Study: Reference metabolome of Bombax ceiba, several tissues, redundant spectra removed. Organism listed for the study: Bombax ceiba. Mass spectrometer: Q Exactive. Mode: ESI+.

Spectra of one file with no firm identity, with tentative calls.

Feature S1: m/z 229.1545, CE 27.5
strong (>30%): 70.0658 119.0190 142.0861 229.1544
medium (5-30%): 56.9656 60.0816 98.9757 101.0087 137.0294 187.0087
Tentative composition C11H21N2O3+. This spectrum alone may not be enough to confirm it.

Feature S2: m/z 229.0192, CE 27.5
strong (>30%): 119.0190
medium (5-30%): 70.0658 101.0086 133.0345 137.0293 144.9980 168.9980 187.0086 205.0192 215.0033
Mass differences fit C2H2O to 187.0086, C2H4O2 to 168.9980.

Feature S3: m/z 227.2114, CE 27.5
strong (>30%): 156.1381 [C9H18NO+] 227.2115 [C13H27N2O+ precursor]
medium (5-30%): 71.0862 [C5H11+] 99.0808 [C6H11O+]
Ion C13H27N2O+, likely [M+H]+ of C13H26N2O; structure open. (p = 0.71).
Structure candidates for C13H26N2O [M+H]+, most likely first: CCCCCC(=O)NCCCN1CCCC1 (in silico): 0.14; not listed: 0.86

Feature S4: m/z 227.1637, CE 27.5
strong (>30%): 55.0550 [C4H7+] 67.0549 [C5H7+] 79.0548 [C6H7+] 81.0704 [C6H9+] 83.0861 [C6H11+] 93.0703 [C7H9+] 97.1015 [C7H13+] 107.0858 [C8H11+] 125.0961 [C8H13O+] 149.1325 [C11H17+]
Ion C13H23O3+, likely [M+H]+ of C13H22O3; structure open. Class: Fatty Acyls. (p = 0.76)

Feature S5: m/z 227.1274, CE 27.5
strong (>30%): 55.0550 [C4H7+] 67.0549 [C5H7+] 79.0548 [C6H7+] 93.0703 [C7H9+] 95.0859 [C7H11+] 107.0857 [C8H11+] 135.1167 [C10H15+] 163.1116 [C11H15O+] 167.0698 [C9H11O3+] 227.1270 [C12H19O4+ precursor]
Ion C12H19O4+, likely [M+H]+ of C12H18O4; structure open. (p = 0.86)

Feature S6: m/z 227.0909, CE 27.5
strong (>30%): 73.0290 [C3H5O2+] 140.0466 [C7H8O3+•] 155.0700 [C8H11O3+] 181.0492 [C9H9O4+]
medium (5-30%): 65.0393 [C5H5+] 100.1124 123.0441 [C7H7O2+] 156.1381 209.0805 [C11H13O4+] 227.0906 [C11H15O5+ precursor]
[M+H]+ of C11H14O5; best candidate, uncertain: COc1cc(C(=O)CCO)cc(OC)c1O. Class: Organooxygen compounds. (p = 0.67).
Structure candidates for C11H14O5 [M+H]+, most likely first: COc1cc(C(=O)CCO)cc(OC)c1O: 0.67; not listed: 0.33

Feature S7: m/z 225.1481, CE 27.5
strong (>30%): 71.0498 [C4H7O+] 99.0444 [C5H7O2+] 107.0857 [C8H11+] 183.1378 [C11H19O2+]
medium (5-30%): 97.0652 [C6H9O+] 109.0650 [C7H9O+] 121.1011 [C9H13+] 123.0805 [C8H11O+] 123.1168 [C9H15+] 167.1065 [C10H15O2+]
Ion C13H21O3+, likely [M+H]+ of C13H20O3; structure open. (p = 0.84)

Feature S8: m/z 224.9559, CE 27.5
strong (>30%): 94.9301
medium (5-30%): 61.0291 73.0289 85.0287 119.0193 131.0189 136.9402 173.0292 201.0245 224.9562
Not annotated.

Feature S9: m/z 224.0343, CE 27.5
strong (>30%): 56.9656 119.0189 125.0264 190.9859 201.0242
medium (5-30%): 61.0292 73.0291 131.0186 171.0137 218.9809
Unknown.

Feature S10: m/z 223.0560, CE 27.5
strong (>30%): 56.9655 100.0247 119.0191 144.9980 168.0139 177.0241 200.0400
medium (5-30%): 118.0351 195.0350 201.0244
No annotation.

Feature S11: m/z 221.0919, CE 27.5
strong (>30%): 130.0651 [C9H8N+] 132.0443 [C8H6NO+] 157.0759 [C10H9N2+] 158.0599 [C10H8NO+] 175.0865 [C10H11N2O+]
medium (5-30%): 56.9656 111.0808 [C7H11O+] 116.9863 203.0816 [C11H11N2O2+] 221.0923 [C11H13N2O3+ precursor]
[M+H]+ of C11H12N2O3; best candidate, uncertain: Oxindolylalanine, NC(CC1C(=O)Nc2ccccc21)C(=O)O. (p = 0.61).
Structure candidates for C11H12N2O3 [M+H]+, most likely first: Oxindolylalanine, NC(CC1C(=O)Nc2ccccc21)C(=O)O: 0.61; O=C(O)C1CC2c3ccccc3NOC2N1: 0.04; 2-(3-amino-2-oxo-3,4-dihydro-1H-quinolin-4-yl)acetic acid, NC1C(=O)Nc2ccccc2C1CC(=O)O: 0.04; O=C(O)C1CC2(O)c3ccccc3NC2N1: 0.03; not listed: 0.28

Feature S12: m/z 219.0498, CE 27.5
strong (>30%): 71.0134 [C3H3O2+] 98.9756 103.0393 [C4H7O3+] 131.0339 [C5H7O4+] 159.0287 [C6H7O5+] 203.1427
medium (5-30%): 56.9656 75.0447 [C3H7O2+] 116.9860 117.0183 [C4H5O4+]
Ion C8H11O7+, likely [M+H]+ of C8H10O7; structure open. (p = 0.87)

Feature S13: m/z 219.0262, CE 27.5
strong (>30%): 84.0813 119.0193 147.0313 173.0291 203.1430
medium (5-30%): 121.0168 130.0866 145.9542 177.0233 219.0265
No confident match or formula.

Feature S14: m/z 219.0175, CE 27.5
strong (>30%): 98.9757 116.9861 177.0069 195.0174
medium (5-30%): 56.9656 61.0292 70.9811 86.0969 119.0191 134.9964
Reads as metal adduct ion. (p = 0.79)

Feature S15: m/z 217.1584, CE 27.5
strong (>30%): 83.0497 [C5H7O+] 95.0495 [C6H7O+] 105.0701 [C8H9+] 111.0443 119.0856 [C9H11+] 121.1012 [C9H13+] 155.0701 173.0808 202.0258 217.1585 [C15H21O+ precursor]
Ion formula C15H21O+; adduct and structure open. (p = 1.00)

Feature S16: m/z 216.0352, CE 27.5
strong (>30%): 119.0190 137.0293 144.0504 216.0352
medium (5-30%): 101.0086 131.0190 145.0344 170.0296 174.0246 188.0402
Probably not a sample metabolite as such: magnesium adduct ion, MgC6H10NO6+. (p = 0.53)

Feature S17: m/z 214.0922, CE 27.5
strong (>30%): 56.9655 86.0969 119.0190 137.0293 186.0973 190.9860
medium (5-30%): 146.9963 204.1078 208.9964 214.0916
Mass differences fit CO to 186.0973.

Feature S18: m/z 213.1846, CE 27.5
strong (>30%): 67.0549 [C5H7+] 71.0498 [C4H7O+] 81.0704 [C6H9+] 109.1014 [C8H13+] 121.1013
medium (5-30%): 69.0706 [C5H9+] 95.0860 [C7H11+] 107.0859 [C8H11+] 177.1637 [C13H21+] 195.1742 [C13H23O+]
Ion C13H25O2+, likely [M+H]+ of C13H24O2; structure open. (p = 0.88)

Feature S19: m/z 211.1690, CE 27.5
strong (>30%): 95.0859 [C7H11+] 109.1014 [C8H13+] 135.1167 [C10H15+] 167.0702
medium (5-30%): 67.0549 [C5H7+] 81.0705 [C6H9+] 107.0858 [C8H11+] 119.0856 133.1011 [C10H13+] 175.1480 [C13H19+]
Ion C13H23O2+, likely [M+H]+ of C13H22O2; structure open. (p = 0.80)

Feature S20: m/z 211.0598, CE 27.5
strong (>30%): 151.0388 [C8H7O3+] 167.0702 [C9H11O3+] 193.0494 [C10H9O4+] 211.0598 [C10H11O5+ precursor]
medium (5-30%): 85.0289 [C4H5O2+] 91.0546 [C7H7+] 109.0285 [C6H5O2+] 123.0441 [C7H7O2+] 147.0438 [C9H7O2+] 165.0546 [C9H9O3+]
[M+H]+ of C10H10O5; best candidate, uncertain: 2,4-diacetylphloroglucinol, CC(=O)c1c(O)cc(O)c(C(C)=O)c1O. Class: Organooxygen compounds. (p = 0.57).
Structure candidates for C10H10O5 [M+H]+, most likely first: 2,4-diacetylphloroglucinol, CC(=O)c1c(O)cc(O)c(C(C)=O)c1O: 0.57; 3,5-diacetyl-4-hydroxy-6-methylpyran-2-one, CC(=O)c1c(C)oc(=O)c(C(C)=O)c1O: 0.06; not listed: 0.37

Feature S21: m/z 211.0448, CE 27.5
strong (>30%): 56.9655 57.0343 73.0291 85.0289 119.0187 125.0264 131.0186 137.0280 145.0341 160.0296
Fragments with one fitting formula: 85.0289 C4H5O2+.

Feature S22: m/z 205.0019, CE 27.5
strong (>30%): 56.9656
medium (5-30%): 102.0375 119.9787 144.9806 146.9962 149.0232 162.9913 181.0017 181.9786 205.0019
Probably not a sample metabolite as such: calcium adduct ion, CaC5H9O6+. (p = 0.67)

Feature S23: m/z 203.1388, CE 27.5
strong (>30%): 86.0969 [C5H12N+]
medium (5-30%): 56.9656 60.0452 [C2H6NO+] 69.0706 [C5H9+] 72.0814 [C4H10N+] 119.0190 121.0164 127.0152 161.0294 186.1487
Tentative composition C9H19N2O3+. Class: Carboxylic acids and derivatives. (p = 0.83).
Structure candidates for C9H18N2O3 [M+H]+, most likely first: Leu-ala, CC(C)CC(N)C(=O)NC(C)C(=O)O: 0.10; H-ile-ala-oh, CCC(C)C(N)C(=O)NC(C)C(=O)O: 0.05; Ala-Ile, CCC(C)C(NC(=O)C(C)N)C(=O)O: 0.03; not listed: 0.82

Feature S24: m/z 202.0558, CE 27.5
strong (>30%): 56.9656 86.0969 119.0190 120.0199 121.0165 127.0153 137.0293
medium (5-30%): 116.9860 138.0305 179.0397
Not annotated.

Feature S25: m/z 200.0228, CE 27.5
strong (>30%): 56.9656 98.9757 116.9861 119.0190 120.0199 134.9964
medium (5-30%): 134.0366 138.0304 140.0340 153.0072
Fragments with one fitting formula: 140.0340 C6H6NO3+, 138.0304 C5H4N3O2+.

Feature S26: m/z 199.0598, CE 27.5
strong (>30%): 140.0466 [C7H8O3+•]
medium (5-30%): 74.0971 95.0495 [C6H7O+] 111.0443 [C6H7O2+] 116.9721 123.0441 [C7H7O2+] 125.0234 [C6H5O3+] 155.0700 [C8H11O3+] 175.9850 181.0497 [C9H9O4+]
[M+H]+ of C9H10O5; best candidate, uncertain: Syringic acid, COc1cc(C(=O)O)cc(OC)c1O. Class: Benzene and substituted derivatives. (p = 0.61).
Structure candidates for C9H10O5 [M+H]+, most likely first: Syringic acid, COc1cc(C(=O)O)cc(OC)c1O: 0.61; 3-Hydroxy-4,5-dimethoxybenzoic acid, COc1cc(C(=O)O)cc(O)c1OC: 0.05; not listed: 0.34

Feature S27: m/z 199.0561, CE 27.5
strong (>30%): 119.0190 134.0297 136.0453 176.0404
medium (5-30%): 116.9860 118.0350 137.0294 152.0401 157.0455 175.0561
Mass differences fit C2H2O to 157.0455.

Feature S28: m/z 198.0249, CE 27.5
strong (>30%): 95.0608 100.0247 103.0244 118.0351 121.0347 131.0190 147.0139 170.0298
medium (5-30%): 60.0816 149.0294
Mass differences fit CO to 170.0298.

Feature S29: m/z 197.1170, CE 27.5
strong (>30%): 105.0338 [C7H5O+] 107.0858 [C8H11+] 133.1011 [C10H13+] 135.1167 [C10H15+] 179.1064 [C11H15O2+] 197.1170 [C11H17O3+ precursor]
medium (5-30%): 93.0703 [C7H9+] 95.0495 [C6H7O+] 105.0701 [C8H9+] 161.0959 [C11H13O+]
[M+H]+ of C11H16O3; best candidate, uncertain: Loliolide, CC1(C)CC(O)CC2(C)OC(=O)C=C12. (p = 0.70).
Structure candidates for C11H16O3 [M+H]+, most likely first: Loliolide, CC1(C)CC(O)CC2(C)OC(=O)C=C12: 0.70; CC1C2CC(C1CO)C1C(=O)OCC21: 0.05; not listed: 0.25

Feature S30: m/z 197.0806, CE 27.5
strong (>30%): 151.0388 [C8H7O3+]
medium (5-30%): 73.0291 [C3H5O2+] 125.0597 [C7H9O2+] 150.9688 179.0701 [C10H11O3+]
weak (<5%): 197.0808 [C10H13O4+ precursor]
[M+H]+ of C10H12O4; best candidate, uncertain: beta-Hydroxypropiovanillone, COc1cc(C(=O)CCO)ccc1O. Class: Organooxygen compounds. (p = 0.62).
Structure candidates for C10H12O4 [M+H]+, most likely first: beta-Hydroxypropiovanillone, COc1cc(C(=O)CCO)ccc1O: 0.62; not listed: 0.38

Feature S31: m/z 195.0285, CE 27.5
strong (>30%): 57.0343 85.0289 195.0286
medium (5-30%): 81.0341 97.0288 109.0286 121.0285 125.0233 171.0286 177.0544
Ion C9H7O5+, likely [M+H]+ of C9H6O5; structure open.

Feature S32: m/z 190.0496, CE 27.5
strong (>30%): 162.0547 [C9H8NO2+] 190.0496 [C10H8NO3+ precursor]
[M+H]+ of C10H7NO3; best candidate, uncertain: Kynurenic acid, O=C(O)c1cc(=O)c2ccccc2[nH]1. (p = 0.65).
Structure candidates for C10H7NO3 [M+H]+, most likely first: Kynurenic acid, O=C(O)c1cc(=O)c2ccccc2[nH]1: 0.65; 8-hydroxy-2-quinolinecarboxylic acid, O=C(O)c1ccc2cccc(O)c2n1: 0.05; not listed: 0.30

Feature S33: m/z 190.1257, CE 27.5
strong (>30%): 78.0014 [CH4NOS+] 134.0633 [C5H12NOS+] 190.1257 [C9H20NOS+ precursor]
medium (5-30%): 57.0706 [C4H9+] 86.0970 [C5H12N+]
weak (<5%): 59.9910 [CH2NS+] 103.0544 131.0493 148.0783 [C6H14NOS+] 149.0236
Ion C9H20NOS+, likely [M+H]+ of C9H19NOS; structure open. (p = 0.84)

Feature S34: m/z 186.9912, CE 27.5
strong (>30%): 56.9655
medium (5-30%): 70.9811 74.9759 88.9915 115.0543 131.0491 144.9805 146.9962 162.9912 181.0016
Probably not a sample metabolite as such: calcium adduct ion, CaC5H7O5+. (p = 0.88)
